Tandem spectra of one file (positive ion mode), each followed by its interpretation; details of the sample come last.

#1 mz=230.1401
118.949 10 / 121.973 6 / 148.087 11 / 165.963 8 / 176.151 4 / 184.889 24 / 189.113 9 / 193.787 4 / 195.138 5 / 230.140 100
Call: Ion formula C12H16N5+; adduct and structure open. This scan alone may not settle the call. RT = 6.5 min

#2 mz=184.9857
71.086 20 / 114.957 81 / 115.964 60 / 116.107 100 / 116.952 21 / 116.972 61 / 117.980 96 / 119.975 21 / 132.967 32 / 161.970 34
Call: Likely inorganic or metal-containing ion. RT = 6.5 min

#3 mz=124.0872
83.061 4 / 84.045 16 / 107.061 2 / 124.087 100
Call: Likely formula C6H9N3 ([M+H]+, ion C6H10N3+). RT = 6.5 min

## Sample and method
Study organism: Homo sapiens
MS platform: Q Exactive
Study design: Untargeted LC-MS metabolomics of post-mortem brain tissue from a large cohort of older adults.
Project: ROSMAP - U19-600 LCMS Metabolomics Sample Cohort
